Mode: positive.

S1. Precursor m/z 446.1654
163.075 999 C10H11O2+
131.049 784 C9H7O+
152.056 148 C5H6N5O+
314.124 51
127.039 47 C6H7O3+
85.029 46 C4H5O2+
ID: C20H24N5O7+; most likely C20H23N5O7 as [M+H]+. No structure assigned. Estimated probability 0.70. RT 249 s.
Chance of each structure for C20H23N5O7 [M+H]+: COc1cc(C=CCNc2nc3c(ncn3C3OC(CO)C(O)C3O)c(=O)[nH]2)ccc1O (in silico): 0.16 | something else: 0.84

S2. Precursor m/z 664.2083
127.039 999 C6H7O3+
85.029 682 C4H5O2+
145.050 468 C6H9O4+
105.019 424 C3H5O4+
109.029 371 C6H5O2+
231.049 309 C9H11O7+
159.029 245 C6H7O5+
97.029 239 C5H5O2+
147.029 119 C5H7O5+
273.061 115 C11H13O8+
99.045 90 C5H7O2+
213.040 90 C9H9O6+
81.034 87 C5H5O+
69.034 86 C4H5O+
ID: C27H38NO18+; most likely C27H34O18 as [M+NH4]+. No structure assigned. Estimated probability 0.72. RT 283 s.

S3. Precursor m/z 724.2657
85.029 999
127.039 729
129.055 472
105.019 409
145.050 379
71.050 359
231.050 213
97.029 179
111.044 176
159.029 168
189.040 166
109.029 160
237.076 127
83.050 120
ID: Small ions: 159.029 C6H7O5+, 145.050 C6H9O4+, 129.055 C6H9O3+, 127.039 C6H7O3+, 111.044 C6H7O2+, 109.029 C6H5O2+, 105.019 C3H5O4+, 97.029 C5H5O2+, 85.029 C4H5O2+, 83.050 C5H7O+, 71.050 C4H7O+. Formula: undetermined. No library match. RT 260 s.

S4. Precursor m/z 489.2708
241.216 999 C15H29O2+
211.205 280 C14H27O+
85.029 233 C4H5O2+
127.039 200 C6H7O3+
137.132 138 C10H17+
109.101 134 C8H13+
99.081 112 C6H11O+
149.132 111 C11H17+
105.018 105 C3H5O4+
109.029 91 C6H5O2+
223.205 90 C15H27O+
145.049 89 C6H9O4+
205.195 85 C15H25+
123.117 85 C9H15+
ID: Best ion formula, uncertain: C28H38N2NaO4+. This ion alone may not settle the call. Estimated probability 0.61. RT 333 s.

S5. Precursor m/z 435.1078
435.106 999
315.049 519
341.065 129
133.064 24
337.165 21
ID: Formula: undetermined. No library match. RT 298 s.

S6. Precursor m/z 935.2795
481.112 999 C25H21O10+
317.065 240 C16H13O7+
465.119 154 C25H21O9+
85.029 110 C4H5O2+
121.101 61 C9H13+
71.050 49 C4H7O+
129.055 47 C6H9O3+
ID: Best ion formula, uncertain: C43H51O23+. Estimated probability 0.53. RT 292 s.

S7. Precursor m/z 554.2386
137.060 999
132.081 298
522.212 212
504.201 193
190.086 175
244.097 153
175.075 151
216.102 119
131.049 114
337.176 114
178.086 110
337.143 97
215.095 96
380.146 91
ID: Neutral losses: CH4O to 522.212. Small ions: 132.081 C9H10N+. Formula: undetermined. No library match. RT 274 s.

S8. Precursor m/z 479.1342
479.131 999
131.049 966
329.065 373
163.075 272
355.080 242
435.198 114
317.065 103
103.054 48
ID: Ranked ion formulas (unconfirmed): C26H23O9+, score 0.25. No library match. RT 317 s.

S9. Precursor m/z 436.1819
188.128 999 C9H18NO3+
124.112 613
85.029 500 C4H5O2+
127.039 421 C6H7O3+
131.049 296 C9H7O+
145.049 254 C6H9O4+
257.091 240
105.018 199 C3H5O4+
170.118 195 C9H16NO2+
109.028 184 C6H5O2+
97.101 184 C7H13+
125.096 177 C8H13O+
107.086 162 C8H11+
97.029 150 C5H5O2+
ID: Best ion formula, uncertain: C18H30NO11+. A better scan would help confirm this. Estimated probability 0.84. RT 284 s.

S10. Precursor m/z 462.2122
179.070 999 C10H11O3+
137.059 226 C8H9O2+
161.059 201 C10H9O2+
163.075 170 C10H11O2+
131.049 152 C9H7O+
221.080 124
151.075 116 C9H11O2+
147.044 108 C9H7O2+
187.075 107 C12H11O2+
175.075 75 C11H11O2+
351.121 70
119.049 66 C8H7O+
149.060 64 C9H9O2+
162.067 64
ID: Best ion formula, uncertain: C24H32NO8+. This ion alone may not settle the call. Estimated probability 0.67. RT 285 s.

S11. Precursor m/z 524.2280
178.086 999 C10H12NO2+
137.060 508 C8H9O2+
132.081 483 C9H10N+
506.215 336 C29H32NO7+ (loss of H2O)
192.102 279 C11H14NO2+
146.097 121 C10H12N+
131.049 105 C9H7O+
208.096 97 C11H14NO3+
311.126 85
488.208 75 C29H30NO6+ (loss of 2 H2O)
190.086 70 C11H12NO2+
163.075 69 C10H11O2+
279.100 51
460.203 48
ID: Best ion formula, uncertain: C29H34NO8+. Estimated probability 0.85. RT 268 s.

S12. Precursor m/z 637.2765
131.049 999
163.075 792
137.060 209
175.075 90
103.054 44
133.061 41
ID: Ranked ion formulas (unconfirmed): C39H41O8+, score 0.08. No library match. RT 318 s.

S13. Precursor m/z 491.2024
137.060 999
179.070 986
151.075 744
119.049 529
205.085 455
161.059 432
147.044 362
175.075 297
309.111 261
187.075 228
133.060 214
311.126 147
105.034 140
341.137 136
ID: Ranked ion formulas (unconfirmed): C22H36O10P+, score 0.36. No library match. RT 241 s.

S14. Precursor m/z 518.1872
215.055 999 C9H11O6+
163.075 626 C10H11O2+
131.049 397 C9H7O+
153.054 202 C8H9O3+
169.049 137 C8H9O4+
337.044 110
339.108 97 C16H19O8+ (loss of C6H13NO5)
337.077 86 C12H17O11+ (loss of C10H15NO2)
109.028 71 C6H5O2+
85.028 69 C4H5O2+
312.734 68
90.967 59
71.097 51
ID: Best ion formula, uncertain: C22H32NO13+. A better scan would help confirm this. Estimated probability 0.79. RT 241 s.

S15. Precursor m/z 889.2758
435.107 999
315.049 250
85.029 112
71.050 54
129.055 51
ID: Small ions: 129.055 C6H9O3+, 85.029 C4H5O2+, 71.050 C4H7O+. Formula: undetermined. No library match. RT 299 s.

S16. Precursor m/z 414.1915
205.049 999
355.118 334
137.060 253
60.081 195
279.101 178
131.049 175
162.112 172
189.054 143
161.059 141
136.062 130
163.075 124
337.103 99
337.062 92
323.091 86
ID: Neutral losses: C3H9N to 355.118. Small ions: 136.062 C5H6N5+, 60.081 C3H10N+. Ranked ion formulas (unconfirmed): C23H28NO6+, score 0.46. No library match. RT 261 s.

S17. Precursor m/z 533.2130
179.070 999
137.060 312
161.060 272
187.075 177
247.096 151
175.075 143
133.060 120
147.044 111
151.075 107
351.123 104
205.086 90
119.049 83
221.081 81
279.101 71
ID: Ranked ion formulas (unconfirmed): C26H33N2O10+, score 0.14; C27H37N2O5S2+, score 0.13; C29H34NaO8+, score 0.12. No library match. RT 298 s.

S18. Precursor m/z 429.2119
85.065 999 C5H9O+
85.029 523 C4H5O2+
127.039 512 C6H7O3+
181.158 405 C12H21O+
95.086 357 C7H11+
163.148 330 C12H19+
107.086 284 C8H11+
159.029 232 C6H7O5+
105.019 230 C3H5O4+
109.029 228 C6H5O2+
81.070 213 C6H9+
121.101 178 C9H13+
83.086 175 C6H11+
193.158 167 C13H21O+
ID: Best ion formula, uncertain: C21H33O9+. Estimated probability 0.65. RT 324 s.

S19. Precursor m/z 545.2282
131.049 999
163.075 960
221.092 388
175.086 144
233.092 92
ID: Ranked ion formulas (unconfirmed): C31H33N2O7+, score 0.20. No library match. RT 319 s.

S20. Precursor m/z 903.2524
449.122 999 C25H21O8+
303.049 479 C15H11O7+
131.049 398 C9H7O+
85.029 113 C4H5O2+
71.050 74 C4H7O+
275.091 64 C15H15O5+
293.100 63
149.059 58 C9H9O2+
329.065 56 C17H13O7+
129.055 50 C6H9O3+
ID: C42H47O22+; most likely C42H46O22 as [M+H]+. No structure assigned. Estimated probability 0.82. RT 303 s.
Chance of each structure for C42H46O22 [M+H]+: CC1OC(Oc2c(-c3ccc(O)c(OC4OC(CO)C(O)C(O)C4O)c3)oc3cc(O)cc(O)c3c2=O)C(OC2OC(COC(=O)C=Cc3ccccc3)C(O)C(O)C2O)C(O)C1O: 0.18 | Sarmenoside II, CC1OC(Oc2cc(O)c3c(=O)c(OC4OC(C)C(O)C(O)C4OC4OC(COC(=O)C=Cc5ccc(O)cc5)C(O)C(O)C4O)c(-c4ccc(O)c(O)c4)oc3c2)C(O)C(O)C1O: 0.07 | something else: 0.75

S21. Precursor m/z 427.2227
131.049 999 C9H7O+
103.087 982 C4H11N2O+
163.075 914 C10H11O2+
86.061 229 C4H8NO+
309.166 131
265.153 69
413.926 45
ID: Best ion formula, uncertain: C24H31N2O5+. Estimated probability 0.79. RT 272 s.

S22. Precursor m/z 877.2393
303.049 999 C15H11O7+
105.034 155 C7H5O+
249.075 122 C13H13O5+
85.029 70 C4H5O2+
569.125 55
127.039 49 C6H7O3+
267.085 46
71.050 44 C4H7O+
ID: C40H45O22+; most likely C40H44O22 as [M+H]+. No structure assigned. Estimated probability 0.98. RT 281 s.
Chance of each structure for C40H44O22 [M+H]+: CC1OC(OCC2OC(Oc3c(-c4ccc(O)c(O)c4)oc4cc(OC5OC(COC(=O)c6ccccc6)C(O)C(O)C5O)cc(O)c4c3=O)C(O)C(O)C2O)C(O)C(O)C1O: 0.13 | something else: 0.87

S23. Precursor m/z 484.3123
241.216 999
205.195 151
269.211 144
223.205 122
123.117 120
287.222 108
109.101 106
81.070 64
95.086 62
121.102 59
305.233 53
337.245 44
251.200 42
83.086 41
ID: Small ions: 123.117 C9H15+, 121.102 C9H13+, 109.101 C8H13+, 81.070 C6H9+. Ranked ion formulas (unconfirmed): C22H46NO10+, score 0.18. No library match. RT 339 s.

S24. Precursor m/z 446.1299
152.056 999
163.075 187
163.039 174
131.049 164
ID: Formula: undetermined. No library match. RT 245 s.

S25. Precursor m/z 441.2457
441.245 999 C21H38NaO8+ precursor
397.182 302 C18H30NaO8+ (loss of C3H8)
289.052 125
287.037 123
355.172 44 C16H28NaO7+ (loss of C5H10O)
245.062 37 C8H14NaO7+ (loss of C13H24O)
243.046 29
193.121 21 C10H18NaO2+
261.183 18 C15H26NaO2+ (loss of C6H12O6)
139.111 15 C9H15O+
127.039 14 C6H7O3+
99.044 12 C5H7O2+
ID: C21H38NaO8+; most likely C21H38O8 as [M+Na]+. No structure assigned. Estimated probability 0.84. RT 321 s.

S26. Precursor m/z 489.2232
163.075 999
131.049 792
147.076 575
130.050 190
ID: Small ions: 147.076 C5H11N2O3+, 130.050 C5H8NO3+. Ranked ion formulas (unconfirmed): C25H33N2O8+, score 0.32. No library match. RT 273 s.

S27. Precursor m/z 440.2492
127.039 999 C6H7O3+
105.018 620 C3H5O4+
175.169 513 C10H23O2+
231.049 471 C9H11O7+
85.029 362 C4H5O2+
145.049 296 C6H9O4+
109.028 270 C6H5O2+
83.086 245 C6H11+
157.158 141 C10H21O+
213.039 132 C9H9O6+
97.029 128 C5H5O2+
87.008 102 C3H3O3+
249.060 86
97.101 84 C7H13+
ID: C19H38NO10+; most likely C19H34O10 as [M+NH4]+. No structure assigned. Estimated probability 0.77. RT 315 s.

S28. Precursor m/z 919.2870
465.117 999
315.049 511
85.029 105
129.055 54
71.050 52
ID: Small ions: 129.055 C6H9O3+, 85.029 C4H5O2+, 71.050 C4H7O+. Formula: undetermined. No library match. RT 301 s.

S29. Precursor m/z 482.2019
128.071 999 C6H10NO2+
332.134 218 C14H22NO8+ (loss of C9H10O2)
482.199 196 C23H32NO10+ precursor
314.123 151 C14H20NO7+ (loss of C9H12O3)
188.092 132 C8H14NO4+
187.060 82 C8H11O5+
186.076 77 C8H12NO4+
296.113 73 C14H18NO6+ (loss of C9H14O4)
109.029 68 C6H5O2+
127.040 51 C6H7O3+
168.066 42 C8H10NO3+
82.066 40 C5H8N+
ID: Best ion formula, uncertain: C23H32NO10+. A better scan would help confirm this. Estimated probability 0.83. RT 276 s.

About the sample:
Organism: Alpinia officinarum
Mass spectrometer: Orbitrap Fusion
Study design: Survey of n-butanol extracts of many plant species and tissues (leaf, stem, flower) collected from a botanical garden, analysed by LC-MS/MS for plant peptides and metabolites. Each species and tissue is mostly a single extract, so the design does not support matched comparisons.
Setting: botanical garden, adult live plants
Material: stem
Project: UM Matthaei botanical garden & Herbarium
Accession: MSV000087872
